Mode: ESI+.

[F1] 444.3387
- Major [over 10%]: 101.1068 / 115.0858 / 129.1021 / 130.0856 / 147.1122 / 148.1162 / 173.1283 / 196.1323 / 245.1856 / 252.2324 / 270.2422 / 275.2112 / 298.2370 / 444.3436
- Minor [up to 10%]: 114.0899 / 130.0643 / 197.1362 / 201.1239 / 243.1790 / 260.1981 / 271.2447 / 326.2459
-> Fragments with one fitting formula: 115.0858 C5H11N2O+, 101.1068 C5H13N2+. Formula candidates: C23H46N3O5+ (score 0.19, explains 86%). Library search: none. tR 441 s.

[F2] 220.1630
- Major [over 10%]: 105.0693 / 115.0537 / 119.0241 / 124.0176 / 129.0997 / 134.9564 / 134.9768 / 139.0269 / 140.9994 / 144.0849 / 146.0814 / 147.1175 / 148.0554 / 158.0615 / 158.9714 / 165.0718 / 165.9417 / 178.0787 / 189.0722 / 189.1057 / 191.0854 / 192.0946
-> No confident formula. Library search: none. tR 441 s.

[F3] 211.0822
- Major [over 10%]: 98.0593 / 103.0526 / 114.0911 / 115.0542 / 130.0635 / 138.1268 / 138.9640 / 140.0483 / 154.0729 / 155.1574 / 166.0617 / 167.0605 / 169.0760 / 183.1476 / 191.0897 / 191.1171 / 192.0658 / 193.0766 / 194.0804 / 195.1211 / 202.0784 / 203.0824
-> Losses from the precursor: CH3NO to 166.0617. No confident formula. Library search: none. tR 442 s.

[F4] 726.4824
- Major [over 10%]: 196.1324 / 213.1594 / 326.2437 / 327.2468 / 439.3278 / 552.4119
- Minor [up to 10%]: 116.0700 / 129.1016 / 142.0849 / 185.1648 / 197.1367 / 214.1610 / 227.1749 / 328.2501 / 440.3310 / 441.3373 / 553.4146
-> Likely formula C39H63N7O6 ([M+H]+, ion C39H64N7O6+). Estimated probability 0.81. tR 443 s.
Assigned peaks: 227.1749 C12H23N2O2+ | 213.1594 C11H21N2O2+ | 196.1324 C11H18NO2+ | 185.1648 C10H21N2O+ | 142.0849 C7H12NO2+
Chance of each structure for C39H63N7O6 [M+H]+: CNC(C(=O)NC(C(=O)N(C)C(C(=O)N(C)C(C(=O)N(C)C(C(=O)NCC(=O)c1c[nH]c2ccccc12)C(C)C)C(C)C)C(C)C)C(C)C)C(C)C (in silico), p=15% | CC(C)C(N)C(=O)N(C)C(C(=O)N(C)C(C(=O)N(C)C(C(=O)N(C)C(C(=O)NCC(=O)c1c[nH]c2ccccc12)C(C)C)C(C)C)C(C)C)C(C)C (in silico), p=3% | something else, p=82%

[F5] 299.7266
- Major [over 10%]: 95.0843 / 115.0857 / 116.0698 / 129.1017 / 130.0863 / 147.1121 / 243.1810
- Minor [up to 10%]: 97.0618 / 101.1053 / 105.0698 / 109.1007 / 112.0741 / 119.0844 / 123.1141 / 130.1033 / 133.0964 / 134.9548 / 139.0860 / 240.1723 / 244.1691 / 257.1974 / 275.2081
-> No confident formula. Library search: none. tR 444 s.

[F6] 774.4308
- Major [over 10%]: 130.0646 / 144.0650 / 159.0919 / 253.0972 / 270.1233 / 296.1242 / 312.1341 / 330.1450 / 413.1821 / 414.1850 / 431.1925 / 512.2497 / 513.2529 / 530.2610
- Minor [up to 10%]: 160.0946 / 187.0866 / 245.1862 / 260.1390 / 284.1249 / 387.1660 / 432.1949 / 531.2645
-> Likely formula C38H59N7O10 ([M+H]+, ion C38H60N7O10+). Estimated probability 0.80. tR 445 s.
Assigned peaks: 530.2610 C26H36N5O7+ | 187.0866 C11H11N2O+ | 159.0919 C10H11N2+ | 144.0650 C6H10NO3+ | 130.0646 C9H8N+

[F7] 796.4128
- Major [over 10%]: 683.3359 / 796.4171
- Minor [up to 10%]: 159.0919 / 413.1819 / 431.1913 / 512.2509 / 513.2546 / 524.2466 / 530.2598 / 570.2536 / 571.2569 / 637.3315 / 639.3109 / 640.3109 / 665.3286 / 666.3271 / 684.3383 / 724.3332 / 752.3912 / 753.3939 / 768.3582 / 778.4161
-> Likely formula C38H59N7O10 ([M+Na]+, ion C38H59N7NaO10+). Another ion of the same compound would help confirm this. Estimated probability 0.73. tR 446 s.
Assigned peaks: 796.4171 C38H59N7NaO10+ precursor | 159.0919 C10H11N2+

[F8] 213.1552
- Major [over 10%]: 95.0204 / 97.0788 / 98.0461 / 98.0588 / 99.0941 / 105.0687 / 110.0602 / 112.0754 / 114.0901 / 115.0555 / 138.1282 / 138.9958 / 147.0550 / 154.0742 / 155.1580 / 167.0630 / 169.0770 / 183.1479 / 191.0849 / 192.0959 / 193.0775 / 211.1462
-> Fragments with one fitting formula: 138.1282 C9H16N+. No confident formula. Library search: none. tR 448 s.

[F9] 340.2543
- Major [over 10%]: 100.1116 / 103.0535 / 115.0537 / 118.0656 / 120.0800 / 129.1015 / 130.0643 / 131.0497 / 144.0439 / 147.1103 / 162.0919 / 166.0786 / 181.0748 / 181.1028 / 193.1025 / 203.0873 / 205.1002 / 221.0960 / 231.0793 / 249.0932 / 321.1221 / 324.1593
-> Ion formula probably C18H34N3O3+. Possibly formed in the source. Estimated probability 0.75. tR 449 s.
Assigned peaks: 162.0919 C10H12NO+ | 147.1103 C6H15N2O2+ | 144.0439 C9H6NO+ | 131.0497 C9H7O+ | 130.0643 C9H8N+ | 120.0800 C8H10N+ | 118.0656 C8H8N+ | 115.0537 C9H7+ | 103.0535 C8H7+ | 100.1116 C6H14N+

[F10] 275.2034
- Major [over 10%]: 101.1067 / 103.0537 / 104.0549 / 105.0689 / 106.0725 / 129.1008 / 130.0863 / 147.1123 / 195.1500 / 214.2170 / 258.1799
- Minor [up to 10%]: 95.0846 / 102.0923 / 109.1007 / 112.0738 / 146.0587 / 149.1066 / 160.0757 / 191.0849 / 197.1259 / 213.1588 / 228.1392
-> Formula candidates: C12H27N4O3+ (score 0.47, explains 85%). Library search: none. tR 450 s.

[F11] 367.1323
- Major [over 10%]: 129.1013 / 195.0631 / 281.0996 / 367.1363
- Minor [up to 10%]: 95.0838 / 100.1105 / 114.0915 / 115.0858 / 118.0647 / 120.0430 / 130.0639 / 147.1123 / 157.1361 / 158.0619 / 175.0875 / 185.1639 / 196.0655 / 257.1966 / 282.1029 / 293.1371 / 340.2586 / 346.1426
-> Fragments with one fitting formula: 115.0858 C5H11N2O+, 100.1105 C6H14N+. No confident formula. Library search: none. tR 451 s.

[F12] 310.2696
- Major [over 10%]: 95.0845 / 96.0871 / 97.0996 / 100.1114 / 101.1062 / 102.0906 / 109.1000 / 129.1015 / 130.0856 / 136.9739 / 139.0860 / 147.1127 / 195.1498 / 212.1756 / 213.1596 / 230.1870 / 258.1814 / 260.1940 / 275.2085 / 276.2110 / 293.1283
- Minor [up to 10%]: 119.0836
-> Fragments with one fitting formula: 101.1062 C5H13N2+, 100.1114 C6H14N+, 97.0996 C7H13+. No confident formula. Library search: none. tR 452 s.

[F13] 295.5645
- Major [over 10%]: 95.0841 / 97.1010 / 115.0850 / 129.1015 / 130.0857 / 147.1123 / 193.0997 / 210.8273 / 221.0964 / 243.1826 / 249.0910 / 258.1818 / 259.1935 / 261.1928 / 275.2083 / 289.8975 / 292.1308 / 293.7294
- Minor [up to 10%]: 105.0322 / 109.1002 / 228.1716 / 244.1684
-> No confident formula. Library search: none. tR 453 s.

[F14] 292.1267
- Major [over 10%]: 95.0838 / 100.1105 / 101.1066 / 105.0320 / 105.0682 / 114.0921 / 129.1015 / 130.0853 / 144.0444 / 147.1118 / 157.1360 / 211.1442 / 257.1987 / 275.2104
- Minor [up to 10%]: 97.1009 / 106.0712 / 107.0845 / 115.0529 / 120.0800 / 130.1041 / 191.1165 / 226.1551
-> Fragments with one fitting formula: 101.1066 C5H13N2+, 100.1105 C6H14N+, 97.1009 C7H13+. Formula candidates: C14H18N3O4+ (score 0.44, explains 79%). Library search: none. tR 454 s.

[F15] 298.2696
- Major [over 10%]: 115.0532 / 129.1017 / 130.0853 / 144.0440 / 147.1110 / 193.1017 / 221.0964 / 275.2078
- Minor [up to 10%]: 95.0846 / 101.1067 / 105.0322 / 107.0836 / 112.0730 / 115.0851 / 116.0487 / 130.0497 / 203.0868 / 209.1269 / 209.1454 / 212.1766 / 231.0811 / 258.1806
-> No confident formula. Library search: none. tR 454 s.

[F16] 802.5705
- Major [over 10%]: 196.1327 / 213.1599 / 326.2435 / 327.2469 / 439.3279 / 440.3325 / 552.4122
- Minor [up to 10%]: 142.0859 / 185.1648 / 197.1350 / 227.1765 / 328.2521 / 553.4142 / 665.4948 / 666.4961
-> Ion formula probably C43H76N7O7+. Class: Carboxylic acids and derivatives. Estimated probability 0.70. tR 458 s.
Assigned peaks: 213.1599 C11H21N2O2+ | 196.1327 C11H18NO2+ | 185.1648 C10H21N2O+ | 142.0859 C7H12NO2+

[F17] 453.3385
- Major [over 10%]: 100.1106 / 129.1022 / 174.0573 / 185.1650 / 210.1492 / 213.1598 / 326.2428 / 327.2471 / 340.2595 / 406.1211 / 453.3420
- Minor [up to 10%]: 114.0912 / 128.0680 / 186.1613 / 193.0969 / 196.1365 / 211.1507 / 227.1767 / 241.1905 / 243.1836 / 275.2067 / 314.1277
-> Ion formula probably C24H45N4O4+. Estimated probability 0.55. tR 461 s.
Assigned peaks: 453.3420 C24H45N4O4+ precursor | 275.2067 C12H27N4O3+ | 243.1836 C16H23N2+ | 241.1905 C13H25N2O2+ | 213.1598 C11H21N2O2+ | 210.1492 C12H20NO2+ | 193.0969 C10H13N2O2+ | 185.1650 C10H21N2O+ | 114.0912 C6H12NO+ | 100.1106 C6H14N+

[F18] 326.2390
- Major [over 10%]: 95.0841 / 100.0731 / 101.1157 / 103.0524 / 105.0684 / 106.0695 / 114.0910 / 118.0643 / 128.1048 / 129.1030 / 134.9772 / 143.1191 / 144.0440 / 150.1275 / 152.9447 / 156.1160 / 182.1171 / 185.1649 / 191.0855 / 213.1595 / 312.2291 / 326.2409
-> Fragments with one fitting formula: 150.1275 C10H16N+. No confident formula. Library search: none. tR 463 s.

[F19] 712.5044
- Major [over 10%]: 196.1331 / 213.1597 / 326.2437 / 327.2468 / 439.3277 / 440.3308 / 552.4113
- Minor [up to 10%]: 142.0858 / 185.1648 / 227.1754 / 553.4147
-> [M+H]+ of C39H65N7O5; a weak lead is Rhabdopeptide J, CNC(C(=O)NC(C(=O)N(C)C(C(=O)N(C)C(C(=O)N(C)C(C(=O)NCCc1c[nH]c2ccccc12)C(C)C)C(C)C)C(C)C)C(C)C)C(C)C or something close to it. Class: Carboxylic acids and derivatives. Estimated probability 0.51. tR 466 s.
Assigned peaks: 213.1597 C11H21N2O2+ | 196.1331 C11H18NO2+ | 185.1648 C10H21N2O+ | 142.0858 C7H12NO2+
Chance of each structure for C39H65N7O5 [M+H]+: Rhabdopeptide J, CNC(C(=O)NC(C(=O)N(C)C(C(=O)N(C)C(C(=O)N(C)C(C(=O)NCCc1c[nH]c2ccccc12)C(C)C)C(C)C)C(C)C)C(C)C)C(C)C, p=37% | CC(C)C(N)C(=O)N(C)C(C(=O)N(C)C(C(=O)N(C)C(C(=O)N(C)C(C(=O)NCCc1c[nH]c2ccccc12)C(C)C)C(C)C)C(C)C)C(C)C (in silico), p=3% | something else, p=60%

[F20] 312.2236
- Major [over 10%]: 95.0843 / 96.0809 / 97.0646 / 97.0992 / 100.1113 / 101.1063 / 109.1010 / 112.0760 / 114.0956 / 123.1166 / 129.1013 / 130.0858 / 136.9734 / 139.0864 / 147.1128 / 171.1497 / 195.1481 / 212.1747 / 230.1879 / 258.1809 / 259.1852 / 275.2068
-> Fragments with one fitting formula: 123.1166 C9H15+, 109.1010 C8H13+, 101.1063 C5H13N2+, 100.1113 C6H14N+, 97.0992 C7H13+, 96.0809 C6H10N+. No confident formula. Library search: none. tR 467 s.

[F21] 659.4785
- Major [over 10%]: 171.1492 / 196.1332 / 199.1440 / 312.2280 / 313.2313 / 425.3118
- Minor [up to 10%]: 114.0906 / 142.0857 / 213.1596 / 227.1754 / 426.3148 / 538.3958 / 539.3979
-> [M+H]+ of C36H62N6O5; a weak lead is Rhabdopeptide L, CNC(C(=O)NC(C(=O)NC(C(=O)N(C)C(C(=O)N(C)C(C(=O)NCCc1ccccc1)C(C)C)C(C)C)C(C)C)C(C)C)C(C)C or something close to it. Class: Carboxylic acids and derivatives. Estimated probability 0.52. tR 468 s.
Assigned peaks: 199.1440 C10H19N2O2+ | 196.1332 C11H18NO2+ | 171.1492 C9H19N2O+ | 142.0857 C7H12NO2+
Chance of each structure for C36H62N6O5 [M+H]+: CC(C)C(N)C(=O)NC(C(=O)N(C)C(C(=O)N(C)C(C(=O)N(C)C(C(=O)NCCc1ccccc1)C(C)C)C(C)C)C(C)C)C(C)C (in silico), p=8% | Rhabdopeptide L, CNC(C(=O)NC(C(=O)NC(C(=O)N(C)C(C(=O)N(C)C(C(=O)NCCc1ccccc1)C(C)C)C(C)C)C(C)C)C(C)C)C(C)C, p=5% | something else, p=87%

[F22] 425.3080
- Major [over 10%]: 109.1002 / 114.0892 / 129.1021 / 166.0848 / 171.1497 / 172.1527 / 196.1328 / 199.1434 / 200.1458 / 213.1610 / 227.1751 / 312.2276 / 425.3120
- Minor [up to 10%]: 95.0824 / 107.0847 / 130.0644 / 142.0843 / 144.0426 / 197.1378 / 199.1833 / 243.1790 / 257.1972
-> No confident formula. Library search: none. tR 468 s.

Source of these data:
Organism or sample type: Photorhabdus or Xenorhabdus
MS platform: impact
Preparation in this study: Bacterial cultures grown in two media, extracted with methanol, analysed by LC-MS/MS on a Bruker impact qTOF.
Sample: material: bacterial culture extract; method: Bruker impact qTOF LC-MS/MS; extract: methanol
Project: PhotoXeno Thai screen
